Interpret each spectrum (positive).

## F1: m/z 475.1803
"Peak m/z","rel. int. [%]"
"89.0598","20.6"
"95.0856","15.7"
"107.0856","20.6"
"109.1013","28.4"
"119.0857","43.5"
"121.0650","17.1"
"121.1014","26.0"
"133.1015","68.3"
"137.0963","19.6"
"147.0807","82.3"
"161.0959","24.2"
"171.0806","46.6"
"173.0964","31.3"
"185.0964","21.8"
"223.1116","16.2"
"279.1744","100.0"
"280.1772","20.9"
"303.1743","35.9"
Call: By mass alone: 161.0959 C11H13O+, 137.0963 C9H13O+, 133.1015 C10H13+, 121.1014 C9H13+, 121.0650 C8H9O+, 119.0857 C9H11+, 109.1013 C8H13+, 107.0856 C8H11+, 95.0856 C7H11+, 89.0598 C4H9O2+. Often a marker: 89.0598 (polyethylene glycol unit); isomers are possible. No formula scored well. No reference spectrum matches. Retention 209 s.

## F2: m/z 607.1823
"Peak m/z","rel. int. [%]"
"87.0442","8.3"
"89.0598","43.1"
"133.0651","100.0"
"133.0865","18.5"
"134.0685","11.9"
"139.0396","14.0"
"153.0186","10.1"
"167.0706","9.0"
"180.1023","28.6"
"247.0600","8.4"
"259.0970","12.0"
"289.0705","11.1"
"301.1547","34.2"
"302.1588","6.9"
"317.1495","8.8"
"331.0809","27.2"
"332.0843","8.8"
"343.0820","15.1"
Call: Likely formula C32H30O12 ([M+H]+, ion C32H31O12+). Retention 211 s.
Peaks:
  343.0820 C18H15O7+
  331.0809 C17H15O7+
  289.0705 C15H13O6+
  259.0970 C15H15O4+
  247.0600 C13H11O5+
  167.0706 C9H11O3+
  153.0186 C7H5O4+
  139.0396 C7H7O3+
  133.0865 C6H13O3+
  133.0651 C9H9O+
  89.0598 C4H9O2+
  87.0442 C4H7O2+

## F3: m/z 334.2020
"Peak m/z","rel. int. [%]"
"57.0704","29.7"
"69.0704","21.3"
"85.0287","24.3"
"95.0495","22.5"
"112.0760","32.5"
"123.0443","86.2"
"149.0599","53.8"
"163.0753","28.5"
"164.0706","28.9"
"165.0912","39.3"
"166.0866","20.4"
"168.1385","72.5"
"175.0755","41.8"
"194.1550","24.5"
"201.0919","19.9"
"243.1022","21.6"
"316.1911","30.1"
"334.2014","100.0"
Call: Likely formula C19H27NO4 ([M+H]+, ion C19H28NO4+). Retention 212 s.
Peaks:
  334.2014 C19H28NO4+ (precursor)
  316.1911 C19H26NO3+
  201.0919 C13H13O2+
  194.1550 C12H20NO+
  175.0755 C11H11O2+
  168.1385 C10H18NO+
  166.0866 C9H12NO2+
  165.0912 C10H13O2+
  164.0706 C9H10NO2+
  163.0753 C10H11O2+
  149.0599 C9H9O2+
  123.0443 C7H7O2+
  112.0760 C6H10NO+
  95.0495 C6H7O+
  85.0287 C4H5O2+
  69.0704 C5H9+
  57.0704 C4H9+
Chance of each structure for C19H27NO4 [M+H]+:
  17% CC(C)CNC(=O)C=CC=CCC(O)CCc1ccc(O)c(O)c1 (in silico)
  83% something else

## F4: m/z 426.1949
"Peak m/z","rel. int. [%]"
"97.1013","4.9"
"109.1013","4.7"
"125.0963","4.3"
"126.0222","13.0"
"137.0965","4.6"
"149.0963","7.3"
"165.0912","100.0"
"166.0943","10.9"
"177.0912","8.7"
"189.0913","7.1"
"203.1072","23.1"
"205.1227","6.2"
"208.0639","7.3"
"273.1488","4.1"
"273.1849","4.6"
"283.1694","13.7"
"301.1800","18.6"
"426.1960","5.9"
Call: Likely formula C21H31NO6S ([M+H]+, ion C21H32NO6S+). Retention 213 s.
Peaks:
  426.1960 C21H32NO6S+ (precursor)
  301.1800 C19H25O3+
  283.1694 C19H23O2+
  273.1849 C18H25O2+
  273.1488 C17H21O3+
  208.0639 C7H14NO4S+
  205.1227 C13H17O2+
  203.1072 C13H15O2+
  189.0913 C12H13O2+
  177.0912 C11H13O2+
  165.0912 C10H13O2+
  149.0963 C10H13O+
  137.0965 C9H13O+
  126.0222 C2H8NO3S+
  125.0963 C8H13O+
  109.1013 C8H13+
  97.1013 C7H13+

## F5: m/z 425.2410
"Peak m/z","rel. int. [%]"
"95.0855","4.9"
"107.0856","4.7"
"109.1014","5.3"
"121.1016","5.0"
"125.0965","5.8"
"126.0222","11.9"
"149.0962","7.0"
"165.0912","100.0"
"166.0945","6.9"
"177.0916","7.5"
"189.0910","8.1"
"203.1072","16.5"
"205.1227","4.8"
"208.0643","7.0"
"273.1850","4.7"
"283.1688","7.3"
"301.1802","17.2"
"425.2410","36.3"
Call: Tentatively Mandelicacidbenzylester, CC(C)(NC(=O)C1CCC2C3CCC4NC(=O)C=CC4(C)C3CCC12C)C(=O)O (C23H34N2O4, [M+Na]+). Another ion of the same compound would help confirm this. Retention 215 s.
Peaks:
  425.2410 C23H34N2NaO4+ (precursor)
  301.1802 C19H25O3+
  283.1688 C19H23O2+
  273.1850 C18H25O2+
  205.1227 C13H17O2+
  203.1072 C13H15O2+
  189.0910 C12H13O2+
  177.0916 C11H13O2+
  165.0912 C10H13O2+
  149.0962 C10H13O+
  125.0965 C8H13O+
  121.1016 C9H13+
  109.1014 C8H13+
  107.0856 C8H11+
  95.0855 C7H11+

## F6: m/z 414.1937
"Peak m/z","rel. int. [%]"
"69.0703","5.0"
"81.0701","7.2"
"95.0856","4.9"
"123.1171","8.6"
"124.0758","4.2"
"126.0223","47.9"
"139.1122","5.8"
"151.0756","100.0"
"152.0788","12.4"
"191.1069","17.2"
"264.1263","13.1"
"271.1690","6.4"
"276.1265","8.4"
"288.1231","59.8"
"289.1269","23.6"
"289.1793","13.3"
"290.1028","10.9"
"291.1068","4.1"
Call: Likely formula C20H31NO6S ([M+H]+, ion C20H32NO6S+). Retention 216 s.
Peaks:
  289.1793 C18H25O3+
  276.1265 C12H22NO4S+
  271.1690 C18H23O2+
  264.1263 C11H22NO4S+
  191.1069 C12H15O2+
  151.0756 C9H11O2+
  139.1122 C9H15O+
  126.0223 C2H8NO3S+
  124.0758 C7H10NO+
  123.1171 C9H15+
  95.0856 C7H11+
  81.0701 C6H9+
  69.0703 C5H9+
Chance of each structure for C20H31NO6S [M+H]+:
  17% Cc1c(O)cc2c(c1C)OC(C)(CCCC(C)C(=O)NCCS(=O)(=O)O)CC2 (in silico)
  83% something else

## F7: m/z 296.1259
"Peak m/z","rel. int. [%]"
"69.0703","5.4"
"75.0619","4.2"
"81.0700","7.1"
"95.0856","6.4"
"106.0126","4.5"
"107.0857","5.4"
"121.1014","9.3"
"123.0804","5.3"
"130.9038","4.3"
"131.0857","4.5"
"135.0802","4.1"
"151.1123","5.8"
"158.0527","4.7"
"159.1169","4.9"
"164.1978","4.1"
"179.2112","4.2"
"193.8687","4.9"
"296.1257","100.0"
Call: Tentative composition C16H19NNaO3+. Another ion of the same compound would help confirm this. Retention 219 s.
Peaks:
  296.1257 C16H19NNaO3+ (precursor)
  159.1169 C12H15+
  151.1123 C10H15O+
  135.0802 C9H11O+
  131.0857 C10H11+
  123.0804 C8H11O+
  121.1014 C9H13+
  107.0857 C8H11+
  95.0856 C7H11+
  81.0700 C6H9+
  69.0703 C5H9+

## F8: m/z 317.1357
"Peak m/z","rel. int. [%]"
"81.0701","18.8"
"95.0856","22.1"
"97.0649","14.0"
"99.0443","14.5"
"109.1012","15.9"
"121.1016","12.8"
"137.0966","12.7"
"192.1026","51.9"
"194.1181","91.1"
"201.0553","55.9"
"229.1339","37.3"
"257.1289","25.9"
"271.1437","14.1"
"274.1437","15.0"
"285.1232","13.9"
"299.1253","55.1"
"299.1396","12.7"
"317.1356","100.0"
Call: Precursor loses H2O to 299.1253. By mass alone: 137.0966 C9H13O+, 121.1016 C9H13+, 109.1012 C8H13+, 99.0443 C5H7O2+, 97.0649 C6H9O+, 95.0856 C7H11+, 81.0701 C6H9+. No formula scored well. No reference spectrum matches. Retention 224 s.

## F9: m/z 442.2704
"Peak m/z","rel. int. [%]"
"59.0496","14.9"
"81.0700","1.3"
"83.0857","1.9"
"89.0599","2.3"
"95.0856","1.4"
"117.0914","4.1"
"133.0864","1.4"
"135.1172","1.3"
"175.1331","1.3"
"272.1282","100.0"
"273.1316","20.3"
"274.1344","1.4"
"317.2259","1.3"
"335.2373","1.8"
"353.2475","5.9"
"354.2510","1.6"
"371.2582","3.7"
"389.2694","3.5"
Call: By mass alone: 59.0496 C3H7O+. Formula candidates: C25H36N3O4+, score 0.42. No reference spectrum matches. Retention 225 s.

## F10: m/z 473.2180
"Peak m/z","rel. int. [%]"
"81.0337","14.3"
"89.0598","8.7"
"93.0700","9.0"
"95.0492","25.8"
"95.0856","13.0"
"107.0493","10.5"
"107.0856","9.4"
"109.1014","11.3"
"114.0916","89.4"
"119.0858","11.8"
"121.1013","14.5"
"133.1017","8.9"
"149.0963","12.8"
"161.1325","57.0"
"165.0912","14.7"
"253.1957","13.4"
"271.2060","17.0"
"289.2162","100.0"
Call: Likely formula C26H32O8 ([M+H]+, ion C26H33O8+). This scan alone may not settle the call. Retention 225 s.
Peaks:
  289.2162 C19H29O2+
  271.2060 C19H27O+
  253.1957 C19H25+
  165.0912 C10H13O2+
  161.1325 C12H17+
  149.0963 C10H13O+
  133.1017 C10H13+
  121.1013 C9H13+
  119.0858 C9H11+
  109.1014 C8H13+
  107.0856 C8H11+
  107.0493 C7H7O+
  95.0856 C7H11+
  95.0492 C6H7O+
  93.0700 C7H9+
  89.0598 C4H9O2+
  81.0337 C5H5O+
Chance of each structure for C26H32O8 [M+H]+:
  21% deoxylimonoic acid, CC1=C2CC(=O)OC(c3ccoc3)C2(C)CCC1C12COC(=O)CC1OC(C)(C)C2CC(=O)O
  5% C=C1C2CCC3(C)C(c4ccoc4)OC(=O)CC13OC1CC(=O)OC(C)(C)C(C(=O)OC)C12C
  3% CC1(C)OC2CC(=O)OCC23C1CC(=O)C1(C)C3CCC2(C)C(c3ccoc3)OC(=O)CC21O
  3% C=C1C2CCC3(C)C(c4ccoc4)OC(=O)CC13OC1CC(=O)C(C)(C)C(C(O)C(=O)O)C12C
  68% something else

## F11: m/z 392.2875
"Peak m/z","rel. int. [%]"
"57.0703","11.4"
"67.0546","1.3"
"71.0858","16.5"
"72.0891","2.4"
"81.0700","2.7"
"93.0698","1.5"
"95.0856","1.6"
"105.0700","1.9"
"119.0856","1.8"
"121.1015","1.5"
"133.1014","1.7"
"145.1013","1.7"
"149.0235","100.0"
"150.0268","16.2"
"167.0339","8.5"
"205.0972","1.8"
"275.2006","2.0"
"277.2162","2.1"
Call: Likely 12-Ketolithocholic acid, CC(CCC(=O)O)C1CCC2C3CCC4CC(O)CCC4(C)C3CC(=O)C12C or a close isomer (C24H38O4, [M+H]+). What was isolated is the M+1 isotope of that ion. Retention 232 s.

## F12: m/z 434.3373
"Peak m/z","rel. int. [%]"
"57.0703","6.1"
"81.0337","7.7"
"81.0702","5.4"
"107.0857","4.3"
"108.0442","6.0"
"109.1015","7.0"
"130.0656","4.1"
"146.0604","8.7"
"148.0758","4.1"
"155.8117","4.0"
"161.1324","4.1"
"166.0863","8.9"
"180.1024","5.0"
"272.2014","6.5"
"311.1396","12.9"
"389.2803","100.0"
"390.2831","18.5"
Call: Precursor loses C2H7N to 389.2803. Formula candidates: C25H44N3O3+, score 0.61. If right, neutral C25H43N3O3, [M+H]+. If C25H44N3O3+: main product ions: 389.2803 C23H37N2O3+, 272.2014 C18H26NO+, 180.1024 C10H14NO2+, 166.0863 C9H12NO2+, 161.1324 C12H17+, 148.0758 C9H10NO+, 146.0604 C9H8NO+, 130.0656 C9H8N+, 109.1015 C8H13+, 108.0442 C6H6NO+, 107.0857 C8H11+, 81.0702 C6H9+, 81.0337 C5H5O+, 57.0703 C4H9+. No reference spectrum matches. Retention 233 s.

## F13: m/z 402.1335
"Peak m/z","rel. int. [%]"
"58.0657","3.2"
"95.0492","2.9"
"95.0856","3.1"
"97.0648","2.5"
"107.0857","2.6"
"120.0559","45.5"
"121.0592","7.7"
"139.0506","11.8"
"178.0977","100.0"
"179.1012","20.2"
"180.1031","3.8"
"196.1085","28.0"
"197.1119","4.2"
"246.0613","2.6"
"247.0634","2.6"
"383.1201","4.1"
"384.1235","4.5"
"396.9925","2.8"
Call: Formula candidates: C16H22ClFN5O4+, score 0.69. If right, neutral C16H21ClFN5O4, [M+H]+. If C16H22ClFN5O4+: assigned ions: 384.1235 C16H20ClFN5O3+, 178.0977 C9H12N3O+, 120.0559 C6H6N3+. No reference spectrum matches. Retention 235 s.

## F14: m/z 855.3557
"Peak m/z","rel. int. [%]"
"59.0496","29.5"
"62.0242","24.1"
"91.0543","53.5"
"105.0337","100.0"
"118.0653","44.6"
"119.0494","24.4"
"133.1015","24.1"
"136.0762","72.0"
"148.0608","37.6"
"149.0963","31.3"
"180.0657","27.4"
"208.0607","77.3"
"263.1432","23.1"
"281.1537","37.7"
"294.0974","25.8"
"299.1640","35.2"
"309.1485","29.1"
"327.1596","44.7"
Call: Tentative composition C46H56NaO14+. Another ion of the same compound would help confirm this. Retention 248 s.
Peaks:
  327.1596 C20H23O4+
  309.1485 C20H21O3+
  299.1640 C19H23O3+
  281.1537 C19H21O2+
  263.1432 C19H19O+
  149.0963 C10H13O+
  133.1015 C10H13+
  119.0494 C8H7O+
  105.0337 C7H5O+
  91.0543 C7H7+
  59.0496 C3H7O+

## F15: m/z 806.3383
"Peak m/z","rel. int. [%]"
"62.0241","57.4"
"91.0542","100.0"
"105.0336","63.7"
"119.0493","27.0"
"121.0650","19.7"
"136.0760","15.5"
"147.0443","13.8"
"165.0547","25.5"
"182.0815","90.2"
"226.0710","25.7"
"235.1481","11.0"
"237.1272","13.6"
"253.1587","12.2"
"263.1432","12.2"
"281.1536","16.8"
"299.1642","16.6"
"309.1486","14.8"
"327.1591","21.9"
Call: Tentatively CC(=O)OC12COC1C1OC1C1(C)C(=O)C(O)C3=C(C)C(OC(=O)C(O)C(NC(=O)OC(C)(C)C)c4ccccc4)CC(O)(C(OC(=O)c4ccccc4)C21)C3(C)C or a related isomer (C43H51NO14, [M+H]+). Likely class: Prenol lipids. Retention 252 s.
Peaks:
  327.1591 C20H23O4+
  309.1486 C20H21O3+
  299.1642 C19H23O3+
  281.1536 C19H21O2+
  263.1432 C19H19O+
  253.1587 C18H21O+
  237.1272 C17H17O+
  235.1481 C18H19+
  226.0710 C10H12NO5+
  182.0815 C9H12NO3+
  165.0547 C9H9O3+
  147.0443 C9H7O2+
  136.0760 C8H10NO+
  121.0650 C8H9O+
  119.0493 C8H7O+
  105.0336 C7H5O+
  91.0542 C7H7+
  62.0241 CH4NO2+
Chance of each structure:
  30% CC(=O)OC12COC1CC(O)C1(C)C(=O)C(=O)C3=C(C)C(OC(=O)C(O)C(NC(=O)OC(C)(C)C)c4ccccc4)CC(O)(C(OC(=O)c4ccccc4)C21)C3(C)C as [M+H]+
  5% Docetaxel Hydroxy tert-Butylcarbamate, CC(=O)OC12COC1CC(O)C1(C)C(=O)C(O)C3=C(C)C(OC(=O)C(O)C(NC(=O)OC(C)(C)CO)c4ccccc4)CC(O)(C(OC(=O)c4ccccc4)C21)C3(C)C as [M+H-H2O]+
  5% CC(=O)OC12COC1CC(O)C1(C)C(=O)C(O)C3=C(C)C(OC(=O)C(O)C(NC(=O)OC(C)(C)C)c4ccccc4)CC4(O)C3(C)CC4(OC(=O)c3ccccc3)C21 as [M+H]+
  4% CC(=O)OC(C=CC=O)(CO)C1C(C)=C(O)C(=O)C2=C(C)C(OC(=O)C(O)C(NC(=O)OC(C)(C)C)c3ccccc3)CC(O)(C1OC(=O)c1ccccc1)C2(C)C as [M+H]+
  3% CC(=O)OC12COC1C1OC1C1(C)C(=O)C(O)C3=C(C)C(OC(=O)C(O)C(NC(=O)OC(C)(C)C)c4ccccc4)CC(O)(C(OC(=O)c4ccccc4)C21)C3(C)C as [M+H]+
  53% something else

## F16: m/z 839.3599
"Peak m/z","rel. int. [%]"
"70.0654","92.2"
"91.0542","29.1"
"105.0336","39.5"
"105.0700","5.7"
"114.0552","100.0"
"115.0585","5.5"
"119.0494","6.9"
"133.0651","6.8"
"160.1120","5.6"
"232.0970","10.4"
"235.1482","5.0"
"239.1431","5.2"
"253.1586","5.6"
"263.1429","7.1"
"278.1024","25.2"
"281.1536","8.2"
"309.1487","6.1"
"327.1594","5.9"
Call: Tentatively CC(=O)OC12COC1CC(O)C1(C)C(=O)C(O)C3=C(C)C(OC(=O)C(O)C(c4ccccc4)N4C(=O)OC(C)(C)C4O)CC(O)(C(OC(=O)c4ccccc4)C21)C3(C)C or a related isomer (C43H51NO15, [M+NH4]+). Likely class: Prenol lipids. Retention 252 s.
Peaks:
  327.1594 C20H23O4+
  309.1487 C20H21O3+
  281.1536 C19H21O2+
  278.1024 C14H16NO5+
  263.1429 C19H19O+
  253.1586 C18H21O+
  239.1431 C17H19O+
  235.1482 C18H19+
  232.0970 C13H14NO3+
  160.1120 C11H14N+
  133.0651 C9H9O+
  119.0494 C8H7O+
  114.0552 C5H8NO2+
  105.0700 C8H9+
  105.0336 C7H5O+
  91.0542 C7H7+
  70.0654 C4H8N+
Chance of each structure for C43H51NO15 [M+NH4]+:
  28% CC(=O)OC12COC1CC(O)C1(C)C(=O)C(O)C3=C(C)C(OC(=O)C(O)C(c4ccccc4)N4C(=O)OC(C)(C)C4O)CC(O)(C(OC(=O)c4ccccc4)C21)C3(C)C
  72% something else

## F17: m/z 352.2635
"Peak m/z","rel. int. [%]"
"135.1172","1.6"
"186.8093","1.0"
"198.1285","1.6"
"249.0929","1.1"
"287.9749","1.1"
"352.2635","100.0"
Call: Tentative composition C24H34NO+. Retention 255 s.

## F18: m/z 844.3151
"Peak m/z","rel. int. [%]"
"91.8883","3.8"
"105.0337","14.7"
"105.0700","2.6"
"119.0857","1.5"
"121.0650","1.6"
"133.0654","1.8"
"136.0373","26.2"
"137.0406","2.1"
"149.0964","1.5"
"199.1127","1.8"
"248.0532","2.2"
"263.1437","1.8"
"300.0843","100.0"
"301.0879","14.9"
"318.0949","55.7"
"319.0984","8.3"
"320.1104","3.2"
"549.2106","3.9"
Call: Tentative composition C43H51NNaO15+. Likely class: Prenol lipids. Retention 255 s.
Peaks:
  318.0949 C14H17NNaO6+
  300.0843 C14H15NNaO5+
  136.0373 C5H7NNaO2+
  105.0337 C7H5O+
Chance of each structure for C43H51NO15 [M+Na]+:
  39% CC(=O)OC12COC1CC(O)C1(C)C(=O)C(O)C3=C(C)C(OC(=O)C(O)C(c4ccccc4)N4C(=O)OC(C)(C)C4O)CC(O)(C(OC(=O)c4ccccc4)C21)C3(C)C
  6% CC(=O)OC12COC1CC(O)C1(C)C(=O)C(O)C3=C(C)C(OC(=O)C(O)C(NC(=O)CCCC(=O)O)c4ccccc4)CC(O)(C(OC(=O)c4ccccc4)C21)C3(C)C
  55% something else

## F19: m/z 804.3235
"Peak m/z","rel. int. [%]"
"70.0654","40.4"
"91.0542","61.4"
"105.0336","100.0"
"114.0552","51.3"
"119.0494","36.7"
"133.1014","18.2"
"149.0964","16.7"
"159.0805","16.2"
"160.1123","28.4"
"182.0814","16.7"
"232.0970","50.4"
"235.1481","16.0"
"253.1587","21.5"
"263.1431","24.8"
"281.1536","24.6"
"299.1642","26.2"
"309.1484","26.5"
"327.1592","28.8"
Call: Tentative composition C43H50NO14+. Likely class: Prenol lipids. Retention 256 s.
Peaks:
  327.1592 C20H23O4+
  309.1484 C20H21O3+
  299.1642 C19H23O3+
  281.1536 C19H21O2+
  263.1431 C19H19O+
  253.1587 C18H21O+
  235.1481 C18H19+
  232.0970 C13H14NO3+
  182.0814 C9H12NO3+
  160.1123 C11H14N+
  159.0805 C11H11O+
  149.0964 C10H13O+
  133.1014 C10H13+
  119.0494 C8H7O+
  114.0552 C5H8NO2+
  105.0336 C7H5O+
  91.0542 C7H7+
  70.0654 C4H8N+
Chance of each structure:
  30% CC(=O)OC12COC1CC(O)C1(C)C(=O)C(O)C3=C(C)C(OC(=O)C(O)C(c4ccccc4)N4C(=O)OC(C)(C)C4O)CC(O)(C(OC(=O)c4ccccc4)C21)C3(C)C as [M+H-H2O]+
  6% CC(=O)OC1C(=O)C2(C)C(O)CC3OCC3(OC(C)=O)C2C(OC(=O)c2ccccc2)C2(O)CC(OC(=O)C(O)C3(NC(=O)c4ccccc4)CC3)C(C)=C1C2(C)C as [M+H]+
  5% CC#CCOC(=O)NC(c1ccccc1)C(O)C(=O)OC1CC2(O)C(OC(=O)c3ccccc3)C3C4(OC(C)=O)COC4CC(O)C3(C)C(=O)C(O)C(=C1C)C2(C)C as [M+H]+
  3% CC#CCOC(=O)NC(c1ccccc1)C(O)C(=O)OC1CC2(O)C(OC(=O)c3ccccc3)C3C4(OC(C)=O)COC4CC(O)C3(C)C(=O)C(=O)C(C1C)C2(C)C as [M+H]+
  56% something else

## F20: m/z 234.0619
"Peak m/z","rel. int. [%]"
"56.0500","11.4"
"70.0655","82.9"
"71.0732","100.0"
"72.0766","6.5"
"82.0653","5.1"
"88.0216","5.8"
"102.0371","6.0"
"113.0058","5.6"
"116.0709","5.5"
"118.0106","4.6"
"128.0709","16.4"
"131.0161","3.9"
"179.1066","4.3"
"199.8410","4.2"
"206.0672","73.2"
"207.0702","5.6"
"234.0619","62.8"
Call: Precursor loses CO to 206.0672. Formula candidates: C9H16NO2S2+, score 0.86. If right, neutral C9H15NO2S2, [M+H]+. If C9H16NO2S2+: peaks explained: 206.0672 C8H16NOS2+, 128.0709 C6H10NO2+, 116.0709 C5H10NO2+, 113.0058 C5H5OS+, 102.0371 C4H8NS+, 88.0216 C3H6NS+, 82.0653 C5H8N+, 70.0655 C4H8N+, 56.0500 C3H6N+. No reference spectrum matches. Retention 258 s.

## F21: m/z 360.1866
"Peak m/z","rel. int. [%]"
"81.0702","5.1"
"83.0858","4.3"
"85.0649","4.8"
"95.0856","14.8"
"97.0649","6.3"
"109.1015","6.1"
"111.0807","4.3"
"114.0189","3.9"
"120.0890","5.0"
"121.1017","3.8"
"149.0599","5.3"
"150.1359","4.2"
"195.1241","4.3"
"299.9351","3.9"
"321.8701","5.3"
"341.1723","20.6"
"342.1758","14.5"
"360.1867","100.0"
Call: Tentative composition C19H28NaO5+. What was isolated is the M+1 isotope of that ion. Retention 260 s.

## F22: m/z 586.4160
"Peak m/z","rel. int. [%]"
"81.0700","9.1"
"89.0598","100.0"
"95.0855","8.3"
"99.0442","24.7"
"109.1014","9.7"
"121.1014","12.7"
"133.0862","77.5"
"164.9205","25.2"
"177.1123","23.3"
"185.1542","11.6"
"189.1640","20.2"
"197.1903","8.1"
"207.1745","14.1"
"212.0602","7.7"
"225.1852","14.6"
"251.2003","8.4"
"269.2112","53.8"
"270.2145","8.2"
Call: Likely formula C28H56O11 ([M+NH4]+, ion C28H60NO11+). Retention 265 s.
Peaks:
  269.2112 C16H29O3+
  251.2003 C16H27O2+
  225.1852 C14H25O2+
  207.1745 C14H23O+
  197.1903 C13H25O+
  189.1640 C14H21+
  185.1542 C11H21O2+
  177.1123 C8H17O4+
  133.0862 C6H13O3+
  121.1014 C9H13+
  109.1014 C8H13+
  99.0442 C5H7O2+
  95.0855 C7H11+
  89.0598 C4H9O2+
  81.0700 C6H9+

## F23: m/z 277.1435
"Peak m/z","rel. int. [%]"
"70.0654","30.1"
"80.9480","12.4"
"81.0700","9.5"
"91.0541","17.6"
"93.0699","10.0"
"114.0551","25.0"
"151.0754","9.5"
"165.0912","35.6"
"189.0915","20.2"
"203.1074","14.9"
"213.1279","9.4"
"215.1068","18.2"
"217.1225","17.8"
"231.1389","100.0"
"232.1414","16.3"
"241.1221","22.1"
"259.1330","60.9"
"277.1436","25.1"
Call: Precursor loses H2O to 259.1330, 2 H2O to 241.1221, CH2O2 to 231.1389, C2H4O2 to 217.1225. By mass alone: 165.0912 C10H13O2+, 151.0754 C9H11O2+, 114.0551 C5H8NO2+, 93.0699 C7H9+, 91.0541 C7H7+, 81.0700 C6H9+, 70.0654 C4H8N+. Often a marker: 91.0541 (benzyl or tropylium), 70.0654 (proline immonium); isomers are possible. No formula scored well. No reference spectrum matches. Retention 267 s.

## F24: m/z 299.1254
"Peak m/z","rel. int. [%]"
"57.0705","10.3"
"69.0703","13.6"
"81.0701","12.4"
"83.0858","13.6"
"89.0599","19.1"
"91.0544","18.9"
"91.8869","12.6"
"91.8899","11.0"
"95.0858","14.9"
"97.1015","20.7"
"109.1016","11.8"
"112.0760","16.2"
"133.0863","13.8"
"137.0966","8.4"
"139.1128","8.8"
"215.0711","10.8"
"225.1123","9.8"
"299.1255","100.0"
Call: Tentative composition C16H20NaO4+. Retention 268 s.
Peaks:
  299.1255 C16H20NaO4+ (precursor)
  225.1123 C12H17O4+
  215.0711 C13H11O3+
  139.1128 C9H15O+
  137.0966 C9H13O+
  109.1016 C8H13+
  97.1015 C7H13+
  95.0858 C7H11+
  91.0544 C7H7+
  83.0858 C6H11+
  81.0701 C6H9+
  69.0703 C5H9+
  57.0705 C4H9+

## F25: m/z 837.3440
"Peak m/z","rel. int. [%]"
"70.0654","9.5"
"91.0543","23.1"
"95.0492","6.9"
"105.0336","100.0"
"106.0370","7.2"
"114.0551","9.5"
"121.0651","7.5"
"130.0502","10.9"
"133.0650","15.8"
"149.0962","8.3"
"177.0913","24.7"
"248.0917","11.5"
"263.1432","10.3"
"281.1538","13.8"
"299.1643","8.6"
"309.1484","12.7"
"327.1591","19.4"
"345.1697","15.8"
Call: Likely formula C43H49NO15 ([M+NH4]+, ion C43H53N2O15+). Likely class: Prenol lipids. Retention 275 s.
Peaks:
  345.1697 C20H25O5+
  327.1591 C20H23O4+
  309.1484 C20H21O3+
  299.1643 C19H23O3+
  281.1538 C19H21O2+
  263.1432 C19H19O+
  248.0917 C13H14NO4+
  177.0913 C11H13O2+
  149.0962 C10H13O+
  133.0650 C9H9O+
  130.0502 C5H8NO3+
  121.0651 C8H9O+
  114.0551 C5H8NO2+
  105.0336 C7H5O+
  95.0492 C6H7O+
  91.0543 C7H7+
  70.0654 C4H8N+
Chance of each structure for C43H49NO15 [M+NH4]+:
  48% CC(=O)OC12COC1CC(O)C1(C)C(=O)C(O)C3=C(C)C(OC(=O)C(O)C(c4ccccc4)N4C(=O)OC(C)(C)C4=O)CC(O)(C(OC(=O)c4ccccc4)C21)C3(C)C
  5% CC(=O)OC1C(=O)C2(C)C(O)CC3OCC3(OC(C)=O)C2C(OC(=O)c2ccccc2)C2(O)CC(OC(=O)C(O)C(NC(=O)C(C)=O)c3ccccc3)C(C)=C1C2(C)C
  47% something else
